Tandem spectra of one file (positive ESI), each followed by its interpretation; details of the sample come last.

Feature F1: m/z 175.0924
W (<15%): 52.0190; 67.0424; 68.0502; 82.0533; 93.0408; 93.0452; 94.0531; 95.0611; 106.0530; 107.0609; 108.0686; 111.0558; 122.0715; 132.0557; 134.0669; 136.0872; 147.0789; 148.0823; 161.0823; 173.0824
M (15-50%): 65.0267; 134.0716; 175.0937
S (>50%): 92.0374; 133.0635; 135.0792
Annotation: No formula scored well. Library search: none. Elutes at 7.8 min.

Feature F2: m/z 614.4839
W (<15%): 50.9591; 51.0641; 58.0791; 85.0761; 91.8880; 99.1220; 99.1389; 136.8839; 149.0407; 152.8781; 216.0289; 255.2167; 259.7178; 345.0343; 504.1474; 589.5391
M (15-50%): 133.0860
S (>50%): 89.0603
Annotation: Main product ions: 133.0860 C6H13O3+, 89.0603 C4H9O2+. [M+NH4]+ of C31H64O10; a weak lead is CCCCCCCCCCCCCOCCOCCOCCOCCOCCOCCOCCOCCOCCO or something close to it. Elutes at 6.1 min.
Ranked candidates for C31H64O10 [M+NH4]+: CCCCCCCCCCCCCOCCOCCOCCOCCOCCOCCOCCOCCOCCO 0.16; CCCCCCCOCCOCCOCCOCCOCCOCCOCCOCCOCCOCCCCCC 0.05; CCCCCCCCOCCOCCOCCOCCOCCOCCOCCOCCOCCOCCCCC 0.04; not listed 0.75

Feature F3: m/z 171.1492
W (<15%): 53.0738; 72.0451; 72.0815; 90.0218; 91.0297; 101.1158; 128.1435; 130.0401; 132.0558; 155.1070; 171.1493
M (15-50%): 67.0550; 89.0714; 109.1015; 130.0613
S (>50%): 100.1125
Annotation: Fragment formulas: 109.1015 C8H13+, 100.1125 C6H14N+. Likely formula C9H18N2O ([M+H]+, ion C9H19N2O+). Elutes at 7.6 min.

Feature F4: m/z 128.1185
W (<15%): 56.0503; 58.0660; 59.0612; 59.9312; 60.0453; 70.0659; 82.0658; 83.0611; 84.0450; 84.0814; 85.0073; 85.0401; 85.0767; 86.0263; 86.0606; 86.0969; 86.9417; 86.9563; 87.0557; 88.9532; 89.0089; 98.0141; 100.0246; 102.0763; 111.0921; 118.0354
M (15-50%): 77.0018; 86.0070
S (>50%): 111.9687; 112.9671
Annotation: Mass differences fit NH3 to 111.0921. Fragments: 111.0921 C6H11N2+, 83.0611 C4H7N2+, 82.0658 C5H8N+, 70.0659 C4H8N+, 59.0612 C2H7N2+, 58.0660 C3H8N+. Ion formula probably C6H14N3+. Much of the strong signal is not assigned to this ion. Elutes at 8.4 min.

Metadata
Mass spectrometer: Q Exactive
Study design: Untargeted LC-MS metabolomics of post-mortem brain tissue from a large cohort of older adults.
Sample: run type: blank
Project: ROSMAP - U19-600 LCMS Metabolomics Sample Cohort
